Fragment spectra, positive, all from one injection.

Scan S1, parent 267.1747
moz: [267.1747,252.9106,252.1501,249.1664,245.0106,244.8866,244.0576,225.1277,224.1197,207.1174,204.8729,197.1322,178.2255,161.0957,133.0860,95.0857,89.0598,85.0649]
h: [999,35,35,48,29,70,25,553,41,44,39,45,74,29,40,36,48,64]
ion: ["precursor",null,null,null,null,null,null,"C16H17O+ (loss of C3H6)",null,"C16H15+ (loss of C3H8O)",null,"C15H17+ (loss of C4H6O)",null,"C11H13O+",null,"C7H11+",null,"C5H9O+"]
Assignment: Best ion formula, uncertain: C19H23O+. Estimated probability 0.71. Collision energy 20.

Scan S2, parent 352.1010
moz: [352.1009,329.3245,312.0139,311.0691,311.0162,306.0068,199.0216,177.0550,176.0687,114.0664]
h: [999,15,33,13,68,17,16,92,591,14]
ion: ["precursor",null,null,null,null,null,null,"C10H9O3+","C8H11NNaO2+",null]
Assignment: C14H19NNaO8+; most likely C14H19NO8 as [M+Na]+. No structure assigned. This scan alone may not settle the call. Estimated probability 0.86. Collision energy 10.

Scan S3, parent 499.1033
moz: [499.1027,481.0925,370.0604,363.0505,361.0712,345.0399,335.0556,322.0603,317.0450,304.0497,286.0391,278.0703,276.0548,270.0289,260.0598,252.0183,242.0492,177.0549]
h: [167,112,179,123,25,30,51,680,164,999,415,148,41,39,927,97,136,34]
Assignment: Mass differences fit H2O to 481.0925, C5H7NO3 to 370.0604. Collision energy 25.

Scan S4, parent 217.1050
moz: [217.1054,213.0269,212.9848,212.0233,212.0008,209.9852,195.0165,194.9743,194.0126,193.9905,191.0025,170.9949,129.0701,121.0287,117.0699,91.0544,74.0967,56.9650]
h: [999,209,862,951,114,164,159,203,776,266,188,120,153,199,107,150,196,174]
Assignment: Best ion formula, uncertain: C8H18NaO5+. May be an in-source fragment. Much of the strong signal is not assigned to this ion. Collision energy 40.

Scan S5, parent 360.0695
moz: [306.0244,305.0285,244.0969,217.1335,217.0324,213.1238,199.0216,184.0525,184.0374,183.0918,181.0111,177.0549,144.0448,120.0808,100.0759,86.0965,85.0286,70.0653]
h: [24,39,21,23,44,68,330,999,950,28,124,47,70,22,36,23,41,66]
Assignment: Mass differences fit C6H8O6 to 184.0374. By mass alone: 70.0653 C4H8N+. Candidate ion formulas, none certain: C15H15NNaO8+, score 0.50. Collision energy 30.

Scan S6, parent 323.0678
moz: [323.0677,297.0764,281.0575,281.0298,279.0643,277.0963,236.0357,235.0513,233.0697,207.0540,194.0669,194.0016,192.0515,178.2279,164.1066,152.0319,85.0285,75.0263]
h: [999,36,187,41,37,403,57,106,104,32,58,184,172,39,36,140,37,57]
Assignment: Mass differences fit C2H2O to 281.0575. By mass alone: 85.0285 C4H5O2+. Collision energy 25.

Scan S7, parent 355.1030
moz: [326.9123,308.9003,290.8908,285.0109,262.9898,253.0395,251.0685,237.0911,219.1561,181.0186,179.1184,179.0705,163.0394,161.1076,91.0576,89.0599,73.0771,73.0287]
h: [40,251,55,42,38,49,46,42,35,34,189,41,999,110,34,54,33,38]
ion: [null,null,null,null,null,null,null,null,null,null,null,"C10H11O3+","C9H7O3+",null,null,"C4H9O2+",null,null]
Assignment: C16H19O9+; most likely C16H18O9 as [M+H]+. No structure assigned. Estimated probability 0.78. Collision energy 25.
Chance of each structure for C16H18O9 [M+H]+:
- Chlorogenic Acid, O=C(C=Cc1ccc(O)c(O)c1)OC1CC(O)(C(=O)O)CC(O)C1O, p=0.17
- something else, p=0.83

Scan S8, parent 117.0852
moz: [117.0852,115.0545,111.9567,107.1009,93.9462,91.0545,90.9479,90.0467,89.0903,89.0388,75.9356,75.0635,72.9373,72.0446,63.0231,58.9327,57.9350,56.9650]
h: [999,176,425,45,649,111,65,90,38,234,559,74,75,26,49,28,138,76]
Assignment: Unknown. Collision energy 30.

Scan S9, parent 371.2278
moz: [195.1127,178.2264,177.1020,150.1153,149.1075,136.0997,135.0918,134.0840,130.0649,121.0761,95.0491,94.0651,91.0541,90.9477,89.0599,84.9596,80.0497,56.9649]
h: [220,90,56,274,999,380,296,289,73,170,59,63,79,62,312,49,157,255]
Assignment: By mass alone: 149.1075 C9H13N2+, 135.0918 C8H11N2+, 130.0649 C9H8N+, 121.0761 C7H9N2+, 95.0491 C6H7O+, 94.0651 C6H8N+, 91.0541 C7H7+, 89.0599 C4H9O2+, 80.0497 C5H6N+. Possible markers: 89.0599 (polyethylene glycol unit). Collision energy 80.

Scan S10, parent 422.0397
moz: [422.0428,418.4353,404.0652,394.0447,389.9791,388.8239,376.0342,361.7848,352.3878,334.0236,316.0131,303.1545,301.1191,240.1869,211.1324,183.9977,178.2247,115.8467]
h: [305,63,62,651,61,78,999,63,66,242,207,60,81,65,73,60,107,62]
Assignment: Mass differences fit CO to 394.0447, CH2O2 to 376.0342. Candidate ion formulas, none certain: C18H17ClN3O3S2+, score 0.24. Collision energy 10.

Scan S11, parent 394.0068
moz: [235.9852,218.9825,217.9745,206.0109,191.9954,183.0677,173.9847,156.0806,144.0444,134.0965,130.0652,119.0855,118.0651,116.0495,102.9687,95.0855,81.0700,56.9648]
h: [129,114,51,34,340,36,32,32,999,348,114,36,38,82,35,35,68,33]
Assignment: By mass alone: 134.0965 C9H12N+, 130.0652 C9H8N+, 116.0495 C8H6N+, 81.0700 C6H9+. Candidate ion formulas, none certain: C10H15NNaO10P2+, score 0.48. Collision energy 60.

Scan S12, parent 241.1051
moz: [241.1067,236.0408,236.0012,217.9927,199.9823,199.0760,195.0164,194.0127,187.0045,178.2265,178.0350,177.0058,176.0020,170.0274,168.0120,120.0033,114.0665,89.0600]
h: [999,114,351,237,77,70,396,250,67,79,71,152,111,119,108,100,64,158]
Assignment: By mass alone: 114.0665 C4H8N3O+, 89.0600 C4H9O2+. Possible markers: 89.0600 (polyethylene glycol unit). Collision energy 25.

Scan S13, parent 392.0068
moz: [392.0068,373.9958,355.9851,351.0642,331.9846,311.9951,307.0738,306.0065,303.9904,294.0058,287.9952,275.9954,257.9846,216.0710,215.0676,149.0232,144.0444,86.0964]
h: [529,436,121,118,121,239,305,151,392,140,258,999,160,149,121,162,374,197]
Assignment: Mass differences fit H2O to 373.9958, 2 H2O to 355.9851, C2H4O2 to 331.9846, C3H2O3 to 306.0065. By mass alone: 149.0232 C8H5O3+, 86.0964 C5H12N+. Possible markers: 149.0232 (phthalate), 86.0964 (leucine or isoleucine immonium). Collision energy 15.

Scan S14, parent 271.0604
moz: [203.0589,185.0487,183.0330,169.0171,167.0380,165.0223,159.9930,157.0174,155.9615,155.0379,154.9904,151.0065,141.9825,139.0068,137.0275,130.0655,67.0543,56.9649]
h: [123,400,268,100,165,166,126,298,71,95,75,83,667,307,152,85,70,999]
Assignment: By mass alone: 67.0543 C5H7+. Collision energy 60.

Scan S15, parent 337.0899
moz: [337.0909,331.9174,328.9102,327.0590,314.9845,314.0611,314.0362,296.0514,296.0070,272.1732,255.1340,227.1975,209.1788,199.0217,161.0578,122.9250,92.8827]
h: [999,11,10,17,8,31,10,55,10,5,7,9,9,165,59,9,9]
ion: ["precursor",null,null,null,null,null,null,"C11H13NaO8+•",null,null,null,null,null,"C6H8NaO6+","C8H10NaO2+",null,null]
Assignment: Best ion formula, uncertain: C14H18NaO8+. Estimated probability 0.68. Collision energy 10.
Chance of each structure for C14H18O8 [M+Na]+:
- tyrosol glucuronide, O=C(O)C1OC(Oc2ccc(CCO)cc2)C(O)C(O)C1O, p=0.07
- COc1cc(C)ccc1OC1OC(C(=O)O)C(O)C(O)C1O (in silico), p=0.03
- something else, p=0.90

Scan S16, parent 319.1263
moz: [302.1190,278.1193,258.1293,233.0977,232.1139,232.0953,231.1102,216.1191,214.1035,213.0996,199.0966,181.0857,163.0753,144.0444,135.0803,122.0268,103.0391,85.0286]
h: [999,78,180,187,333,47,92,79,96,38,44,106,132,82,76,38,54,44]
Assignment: The ion is C14H20N2NaO5+. This scan alone may not settle the call. Much of the strong signal is not assigned to this ion. Collision energy 25.

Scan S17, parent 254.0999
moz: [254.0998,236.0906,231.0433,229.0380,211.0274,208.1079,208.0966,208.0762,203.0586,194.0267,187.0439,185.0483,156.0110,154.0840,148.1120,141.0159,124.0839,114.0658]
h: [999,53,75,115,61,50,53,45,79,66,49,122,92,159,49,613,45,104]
ion: ["precursor","C10H15NNaO4+ (loss of H2O)",null,null,null,null,null,null,null,null,null,null,null,"C6H13NNaO2+",null,"C4H6NaO4+",null,null]
Assignment: C10H17NNaO5+; most likely C10H17NO5 as [M+Na]+. No structure assigned. Class: Carboxylic acids and derivatives. This scan alone may not settle the call. Estimated probability 0.91. Collision energy 25.

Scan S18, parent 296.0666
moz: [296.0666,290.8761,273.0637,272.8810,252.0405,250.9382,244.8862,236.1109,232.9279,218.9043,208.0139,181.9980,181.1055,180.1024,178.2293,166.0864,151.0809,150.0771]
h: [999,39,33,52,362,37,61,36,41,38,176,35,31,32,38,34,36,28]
ion: ["precursor",null,null,null,"C10H12ClNNaO3+ (loss of C2H4O)",null,null,null,null,null,"C8H8ClNNaO2+ (loss of C4H8O2)","C6H6ClNNaO2+",null,"C10H14NO2+",null,"C9H12NO2+",null,"C5H12NO4+"]
Assignment: Best ion formula, uncertain: C12H16ClNNaO4+. Estimated probability 0.54. Collision energy 20.

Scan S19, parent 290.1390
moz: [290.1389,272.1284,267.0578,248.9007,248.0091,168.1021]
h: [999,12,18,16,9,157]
ion: ["precursor","C16H18NO3+ (loss of H2O)",null,null,null,"C9H14NO2+"]
Assignment: Tentatively Benzoylecgonine, CN1C2CCC1C(C(=O)O)C(OC(=O)c1ccccc1)C2 or a related isomer (C16H19NO4, [M+H]+). Class: Benzene and substituted derivatives. Estimated probability 0.62. Collision energy 15.
Chance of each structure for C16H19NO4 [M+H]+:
- Benzoylecgonine, CN1C2CCC1C(C(=O)O)C(OC(=O)c1ccccc1)C2, p=0.45
- CN1C2CCC1CC(OC(=O)c1ccccc1)(C(=O)O)C2, p=0.05
- Norcocaine, COC(=O)C1C2CCC(CC1OC(=O)c1ccccc1)N2, p=0.04
- something else, p=0.46

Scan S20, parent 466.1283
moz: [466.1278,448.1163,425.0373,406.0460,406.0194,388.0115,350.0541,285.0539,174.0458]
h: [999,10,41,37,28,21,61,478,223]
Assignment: Not annotated. Collision energy 15.

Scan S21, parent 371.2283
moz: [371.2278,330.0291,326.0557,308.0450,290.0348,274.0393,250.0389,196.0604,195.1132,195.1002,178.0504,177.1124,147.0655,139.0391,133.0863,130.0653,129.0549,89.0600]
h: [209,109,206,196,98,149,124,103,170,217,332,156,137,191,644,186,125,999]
ion: ["precursor",null,null,null,null,null,null,null,null,null,null,"C8H17O4+","C6H11O4+","C7H7O3+","C6H13O3+",null,"C6H9O3+","C4H9O2+"]
Assignment: Best ion formula, uncertain: C16H35O9+. Estimated probability 0.58. Collision energy 25.

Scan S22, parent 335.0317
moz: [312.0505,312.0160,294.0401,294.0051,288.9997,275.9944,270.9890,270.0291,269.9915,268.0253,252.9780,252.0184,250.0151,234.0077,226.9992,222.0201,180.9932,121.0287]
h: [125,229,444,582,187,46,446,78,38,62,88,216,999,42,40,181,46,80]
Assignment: Likely metal adduct ion. Estimated probability 0.76. Collision energy 15.

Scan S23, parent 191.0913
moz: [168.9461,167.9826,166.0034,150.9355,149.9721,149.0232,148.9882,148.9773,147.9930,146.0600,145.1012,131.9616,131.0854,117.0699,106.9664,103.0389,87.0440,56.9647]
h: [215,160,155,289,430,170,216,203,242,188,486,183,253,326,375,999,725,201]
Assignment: Best ion formula, uncertain: C8H15O5+. The call may need more than this one scan. Much of the strong signal is not assigned to this ion. Collision energy 25.

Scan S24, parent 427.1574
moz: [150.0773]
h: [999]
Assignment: Tentatively CC(O)C(NC(=O)N(C)c1ncnc2c1ncn2C1OC(CO)C(O)C1O)C(=O)O (C16H22N6O8, [M+H]+). Class: Purine nucleosides. Estimated probability 0.50. Collision energy 50.
Chance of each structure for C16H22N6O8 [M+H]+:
- CC(O)C(NC(=O)N(C)c1ncnc2c1ncn2C1OC(CO)C(O)C1O)C(=O)O, p=0.50
- CN(C(=O)NC1OCC(O)C1O)c1ncnc2c1ncn2C1OC(CO)C(O)C1O, p=0.03
- something else, p=0.47

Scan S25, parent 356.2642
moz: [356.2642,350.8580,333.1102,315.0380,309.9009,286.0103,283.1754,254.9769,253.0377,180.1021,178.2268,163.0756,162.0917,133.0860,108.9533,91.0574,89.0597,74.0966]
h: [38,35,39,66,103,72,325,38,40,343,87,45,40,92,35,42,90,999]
ion: ["precursor",null,null,null,null,null,"C12H27O7+ (loss of C4H11N)",null,null,"C10H14NO2+",null,"C10H11O2+",null,"C6H13O3+",null,null,"C4H9O2+",null]
Assignment: Best ion formula, uncertain: C16H38NO7+. Estimated probability 0.80. Collision energy 20.

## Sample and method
Study organism: Homo sapiens
Study: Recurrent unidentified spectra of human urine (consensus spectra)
